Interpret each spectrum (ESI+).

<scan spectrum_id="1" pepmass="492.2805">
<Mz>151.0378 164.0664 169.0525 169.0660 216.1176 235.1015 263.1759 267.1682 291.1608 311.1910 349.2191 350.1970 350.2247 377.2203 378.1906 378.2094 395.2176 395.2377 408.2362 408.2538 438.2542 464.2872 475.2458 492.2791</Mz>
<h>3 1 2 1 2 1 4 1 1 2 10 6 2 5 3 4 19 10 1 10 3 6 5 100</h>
<ann>"" "C4H10N3O4+" "C11H7NO+•" "C12H9O+" "" "C5H16N4NaO5+" "" "" "C17H23O4+" "C11H27N4O6+" "" "" "" "C19H29N4O4+" "" "C16H29N5NaO4+" "" "" "" "" "" "C21H39N5NaO5+" "" "C22H39N5NaO6+ precursor"</ann>
</scan>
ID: Ion formula probably C22H39N5NaO6+. Another ion of the same compound would help confirm this. Elutes at 391 s.

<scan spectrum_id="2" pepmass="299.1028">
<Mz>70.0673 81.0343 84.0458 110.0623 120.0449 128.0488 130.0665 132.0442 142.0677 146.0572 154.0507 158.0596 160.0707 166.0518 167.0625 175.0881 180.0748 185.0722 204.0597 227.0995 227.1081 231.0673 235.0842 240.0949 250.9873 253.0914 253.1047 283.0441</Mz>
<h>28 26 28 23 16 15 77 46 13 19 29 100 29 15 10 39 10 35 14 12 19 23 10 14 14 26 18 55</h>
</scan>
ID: Composition C16H15N2O4+; not identified further. Elutes at 396 s.

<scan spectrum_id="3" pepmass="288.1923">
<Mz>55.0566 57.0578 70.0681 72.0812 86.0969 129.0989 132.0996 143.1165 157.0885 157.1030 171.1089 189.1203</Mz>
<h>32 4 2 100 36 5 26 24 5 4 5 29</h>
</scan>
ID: Low-mass fragments fit 86.0969 C5H12N+, 72.0812 C4H10N+. Formula: undetermined. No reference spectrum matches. Elutes at 392 s.

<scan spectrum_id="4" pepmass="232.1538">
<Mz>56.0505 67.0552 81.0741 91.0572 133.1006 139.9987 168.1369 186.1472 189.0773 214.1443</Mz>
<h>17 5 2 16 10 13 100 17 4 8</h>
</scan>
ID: Ion formula probably C11H22NO4+. The call may need more than this one scan. Elutes at 395 s.

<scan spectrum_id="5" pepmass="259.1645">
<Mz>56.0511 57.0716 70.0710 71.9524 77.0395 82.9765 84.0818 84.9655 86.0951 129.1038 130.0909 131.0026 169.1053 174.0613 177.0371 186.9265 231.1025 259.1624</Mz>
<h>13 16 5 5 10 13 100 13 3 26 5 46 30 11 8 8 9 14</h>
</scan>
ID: Ion formula probably C12H23N2O4+. This scan alone may not settle the call. Elutes at 388 s.

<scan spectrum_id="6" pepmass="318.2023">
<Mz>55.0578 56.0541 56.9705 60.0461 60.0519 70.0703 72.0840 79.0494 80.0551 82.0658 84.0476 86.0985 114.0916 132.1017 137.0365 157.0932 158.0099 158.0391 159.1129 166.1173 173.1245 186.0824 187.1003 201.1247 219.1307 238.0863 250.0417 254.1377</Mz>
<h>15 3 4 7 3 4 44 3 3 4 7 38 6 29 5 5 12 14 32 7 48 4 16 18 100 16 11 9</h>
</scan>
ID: Composition C14H28N3O5+; not identified further. This scan alone may not settle the call. Some main peaks are unassigned, so the spectrum may be mixed. Elutes at 391 s.

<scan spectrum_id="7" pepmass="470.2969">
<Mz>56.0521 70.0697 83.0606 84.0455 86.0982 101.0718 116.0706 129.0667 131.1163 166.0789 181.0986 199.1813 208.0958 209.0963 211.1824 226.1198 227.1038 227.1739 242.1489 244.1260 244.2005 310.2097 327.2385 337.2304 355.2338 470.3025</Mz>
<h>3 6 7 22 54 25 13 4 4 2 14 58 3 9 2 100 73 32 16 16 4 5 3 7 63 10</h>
<ann>"" "" "C4H7N2+" "C4H6NO+" "" "C4H9N2O+" "C5H10NO2+" "C5H9N2O2+" "" "" "C9H13N2O2+" "C11H23N2O+" "" "C15H13O+" "" "C10H16N3O3+" "C10H15N2O4+" "" "C11H20N3O3+" "C5H18N5O6+" "" "C11H28N5O5+" "" "" "C17H31N4O4+" "C22H40N5O6+ precursor"</ann>
</scan>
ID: Ion C22H40N5O6+, likely [M+H]+ of C22H39N5O6; structure open. Elutes at 388 s.

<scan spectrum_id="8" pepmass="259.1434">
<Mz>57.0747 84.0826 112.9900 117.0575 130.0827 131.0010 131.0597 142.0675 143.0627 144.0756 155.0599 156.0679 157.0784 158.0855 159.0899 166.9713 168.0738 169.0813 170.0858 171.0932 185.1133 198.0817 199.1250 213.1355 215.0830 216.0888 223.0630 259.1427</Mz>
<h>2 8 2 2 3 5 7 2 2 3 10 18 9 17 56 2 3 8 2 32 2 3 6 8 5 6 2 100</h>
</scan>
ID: Composition C15H19N2O2+; not identified further. Another ion of the same compound would help confirm this. Elutes at 395 s.

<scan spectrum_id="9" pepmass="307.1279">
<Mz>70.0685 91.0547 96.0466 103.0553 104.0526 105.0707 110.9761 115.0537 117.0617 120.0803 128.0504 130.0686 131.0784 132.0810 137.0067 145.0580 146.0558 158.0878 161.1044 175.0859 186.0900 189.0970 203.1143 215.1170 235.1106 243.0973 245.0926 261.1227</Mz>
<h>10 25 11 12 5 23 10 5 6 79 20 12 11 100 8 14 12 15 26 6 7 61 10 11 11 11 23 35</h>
<ann>"" "C7H7+" "" "C8H7+" "" "C8H9+" "" "C9H7+" "" "C8H10N+" "C9H6N+" "" "" "C9H10N+" "" "" "" "" "" "C10H11N2O+" "" "" "" "C13H15N2O+" "" "C10H15N2O5+" "C13H13N2O3+" "C14H17N2O3+"</ann>
</scan>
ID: Ion formula probably C15H19N2O5+. Elutes at 394 s.

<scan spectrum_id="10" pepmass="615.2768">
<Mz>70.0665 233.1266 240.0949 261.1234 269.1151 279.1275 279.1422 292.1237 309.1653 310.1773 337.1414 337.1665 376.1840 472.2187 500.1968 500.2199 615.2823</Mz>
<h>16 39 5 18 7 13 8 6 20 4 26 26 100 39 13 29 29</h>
<ann>"" "" "C5H14N5O6+" "C14H17N2O3+" "" "C18H17NO2+•" "C8H19N6O5+" "C9H18N5O6+" "" "" "" "" "" "C23H30N5O6+" "C27H26N5O5+" "C27H28N6O4+•" "C29H39N6O9+ precursor"</ann>
</scan>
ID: Ion C29H39N6O9+, likely [M+H]+ of C29H38N6O9; structure open. Likely class: Polypeptides. This scan alone may not settle the call. Elutes at 395 s.

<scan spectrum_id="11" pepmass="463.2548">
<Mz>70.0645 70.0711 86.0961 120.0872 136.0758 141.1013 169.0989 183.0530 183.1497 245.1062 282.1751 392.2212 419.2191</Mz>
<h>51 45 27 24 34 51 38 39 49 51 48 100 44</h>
<ann>"C4H8N+" "" "C5H12N+" "" "C8H10NO+" "" "" "C8H9NO4+•" "C10H19N2O+" "C17H13N2+" "C18H22N2O+•" "" "C22H31N2O6+"</ann>
</scan>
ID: Ion formula probably C23H35N4O6+. The call may need more than this one scan. Elutes at 397 s.

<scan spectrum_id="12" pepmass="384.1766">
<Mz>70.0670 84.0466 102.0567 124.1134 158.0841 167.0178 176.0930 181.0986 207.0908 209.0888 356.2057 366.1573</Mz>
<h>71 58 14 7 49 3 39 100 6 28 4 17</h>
<ann>"" "" "" "" "C10H10N2+•" "" "C7H14NO4+" "C9H13N2O2+" "C14H11N2+" "" "" ""</ann>
</scan>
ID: Ion formula probably C17H26N3O7+. Elutes at 389 s.
Structure candidates for C17H25N3O7 [M+H]+, most likely first: CCOC(=O)C(CCC(=O)O)NC(=O)C1CCCN1C(=O)C1CCC(=O)N1 (in silico) 10%; not listed 90%

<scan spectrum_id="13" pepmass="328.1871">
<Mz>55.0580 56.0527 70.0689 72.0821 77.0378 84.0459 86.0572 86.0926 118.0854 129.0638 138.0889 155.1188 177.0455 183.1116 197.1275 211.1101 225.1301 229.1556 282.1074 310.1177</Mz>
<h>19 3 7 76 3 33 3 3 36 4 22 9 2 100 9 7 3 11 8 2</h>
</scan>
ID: Ion formula probably C15H26N3O5+. Another ion of the same compound would help confirm this. Elutes at 399 s.

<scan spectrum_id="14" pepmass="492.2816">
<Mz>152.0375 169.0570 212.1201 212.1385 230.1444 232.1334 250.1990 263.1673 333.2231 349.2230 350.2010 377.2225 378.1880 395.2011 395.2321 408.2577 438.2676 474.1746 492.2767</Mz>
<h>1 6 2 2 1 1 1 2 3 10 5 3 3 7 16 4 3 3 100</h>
<ann>"" "" "C15H16O+•" "" "" "C14H18NO2+" "" "C19H21N+•" "" "" "C11H29N5NaO6+" "" "" "C17H30N3NaO6+•" "" "C18H35N5NaO4+" "C19H37N5NaO5+" "" "C22H39N5NaO6+ precursor"</ann>
</scan>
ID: Ion formula probably C22H39N5NaO6+. Another ion of the same compound would help confirm this. Elutes at 389 s.

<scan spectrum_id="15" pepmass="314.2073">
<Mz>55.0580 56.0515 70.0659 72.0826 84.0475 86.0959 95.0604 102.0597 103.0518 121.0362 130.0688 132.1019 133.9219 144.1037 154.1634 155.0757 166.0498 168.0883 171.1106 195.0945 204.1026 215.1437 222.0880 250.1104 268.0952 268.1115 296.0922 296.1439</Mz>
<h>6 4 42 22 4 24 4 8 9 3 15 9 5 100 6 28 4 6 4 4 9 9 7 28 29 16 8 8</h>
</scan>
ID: Low-mass fragments fit 86.0959 C5H12N+, 70.0659 C4H8N+. Formula: undetermined. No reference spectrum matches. Elutes at 386 s.

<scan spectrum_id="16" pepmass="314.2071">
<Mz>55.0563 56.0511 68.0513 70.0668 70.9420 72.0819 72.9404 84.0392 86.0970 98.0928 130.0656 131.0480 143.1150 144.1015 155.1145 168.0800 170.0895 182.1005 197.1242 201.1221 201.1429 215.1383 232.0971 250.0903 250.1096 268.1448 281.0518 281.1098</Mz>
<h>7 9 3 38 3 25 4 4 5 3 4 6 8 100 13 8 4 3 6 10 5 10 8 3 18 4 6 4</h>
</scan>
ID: Low-mass fragments fit 86.0970 C5H12N+, 72.0819 C4H10N+. Formula: undetermined. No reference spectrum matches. Elutes at 390 s.

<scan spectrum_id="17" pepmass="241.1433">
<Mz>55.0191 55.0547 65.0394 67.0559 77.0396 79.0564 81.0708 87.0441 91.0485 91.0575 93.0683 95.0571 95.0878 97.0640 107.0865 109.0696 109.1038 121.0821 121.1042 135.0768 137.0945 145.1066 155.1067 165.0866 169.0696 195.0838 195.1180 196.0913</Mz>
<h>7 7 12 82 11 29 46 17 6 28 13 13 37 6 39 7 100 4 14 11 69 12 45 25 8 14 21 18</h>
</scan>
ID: Ion formula probably C13H21O4+. The call may need more than this one scan. Some main peaks are unassigned, so the spectrum may be mixed. Elutes at 398 s.

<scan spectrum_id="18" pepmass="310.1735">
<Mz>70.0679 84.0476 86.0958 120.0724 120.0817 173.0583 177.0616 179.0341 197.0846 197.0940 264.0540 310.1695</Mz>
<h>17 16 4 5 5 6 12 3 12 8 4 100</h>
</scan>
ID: Low-mass fragments fit 86.0958 C5H12N+. Formula: undetermined. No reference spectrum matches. Elutes at 396 s.

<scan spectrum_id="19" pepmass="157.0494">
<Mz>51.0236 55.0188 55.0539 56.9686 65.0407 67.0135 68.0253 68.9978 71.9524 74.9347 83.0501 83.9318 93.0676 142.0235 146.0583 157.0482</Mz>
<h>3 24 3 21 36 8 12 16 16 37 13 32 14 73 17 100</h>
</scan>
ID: Losses from the precursor: C2H2O3 to 83.0501. Low-mass fragments fit 83.0501 C5H7O+, 55.0188 C3H3O+. Formula: undetermined. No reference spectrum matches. Elutes at 388 s.

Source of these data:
Source given for the study: vinegar
Instrument: Agilent 5977B,  TripleTOF5600
Sample metadata: material: commercial vinegar
Project: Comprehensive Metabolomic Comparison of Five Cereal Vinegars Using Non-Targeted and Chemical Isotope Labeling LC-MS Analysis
